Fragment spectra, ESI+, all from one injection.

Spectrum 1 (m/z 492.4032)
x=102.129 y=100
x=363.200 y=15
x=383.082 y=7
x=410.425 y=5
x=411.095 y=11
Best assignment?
Low-mass fragments fit 102.129 C6H16N+. Formula candidates: C30H54NO4+, score 0.24. Retention 453 s.

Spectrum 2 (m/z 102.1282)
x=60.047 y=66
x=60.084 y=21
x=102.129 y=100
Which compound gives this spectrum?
Tentative composition C6H16N+. Retention 454 s.

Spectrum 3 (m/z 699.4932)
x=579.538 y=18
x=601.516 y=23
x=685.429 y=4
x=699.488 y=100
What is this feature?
C37H73NaO8P+; most likely C37H73O8P as [M+Na]+. No structure assigned. Likely class: Glycerophospholipids. A better scan would help confirm this. Confidence 0.73. Retention 455 s.
Peaks: m/z 601.516 C37H70NaO4+ loss of H3PO4; m/z 699.488 C37H73NaO8P+ (precursor)

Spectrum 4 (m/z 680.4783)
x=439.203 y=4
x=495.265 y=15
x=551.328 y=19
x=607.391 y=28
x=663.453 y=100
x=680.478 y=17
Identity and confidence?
[M+NH4]+ of C42H63O4P; best candidate, uncertain: Tris(2,4-di-tert-butylphenyl)phosphate, CC(C)(C)c1ccc(OP(=O)(Oc2ccc(C(C)(C)C)cc2C(C)(C)C)Oc2ccc(C(C)(C)C)cc2C(C)(C)C)c(C(C)(C)C)c1. Likely class: Organic phosphoric acids and derivatives. Confidence 0.59. Retention 471 s.
Peaks: m/z 495.265 C30H40O4P+ loss of C12H27N; m/z 551.328 C34H48O4P+ loss of C8H19N; m/z 607.391 C38H56O4P+ loss of C4H11N; m/z 663.453 C42H64O4P+ loss of NH3; m/z 680.478 C42H67NO4P+ (precursor)
Possible structures for C42H63O4P [M+NH4]+ (probability): Tris(2,4-di-tert-butylphenyl)phosphate, CC(C)(C)c1ccc(OP(=O)(Oc2ccc(C(C)(C)C)cc2C(C)(C)C)Oc2ccc(C(C)(C)C)cc2C(C)(C)C)c(C(C)(C)C)c1 0.59; tris(3,5-ditert-butylphenyl) phosphate, CC(C)(C)c1cc(OP(=O)(Oc2cc(C(C)(C)C)cc(C(C)(C)C)c2)Oc2cc(C(C)(C)C)cc(C(C)(C)C)c2)cc(C(C)(C)C)c1 0.04; something else 0.37

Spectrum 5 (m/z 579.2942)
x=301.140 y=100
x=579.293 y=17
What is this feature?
Tentative composition C32H44NaO8+. A better scan would help confirm this. Confidence 0.79. Retention 493 s.
Peaks: m/z 301.140 C16H22NaO4+; m/z 579.293 C32H44NaO8+ (precursor)

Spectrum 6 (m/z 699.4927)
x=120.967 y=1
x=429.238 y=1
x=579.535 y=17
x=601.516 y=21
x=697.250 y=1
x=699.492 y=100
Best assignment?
C37H73NaO8P+; most likely C37H73O8P as [M+Na]+. No structure assigned. Confidence 0.80. Retention 678 s.
Peaks: m/z 579.535 C35H72NaO4+ loss of C2HO4P; m/z 601.516 C37H70NaO4+ loss of H3PO4; m/z 699.492 C37H73NaO8P+ (precursor)

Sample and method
Method: positive mode QTOF lipidomics
Material: lipid standard mixture
Run type: standard
Data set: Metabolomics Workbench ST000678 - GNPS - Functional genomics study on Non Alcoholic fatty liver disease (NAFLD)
Tags: Metabolomics Workbench, ST000678, MS analysis
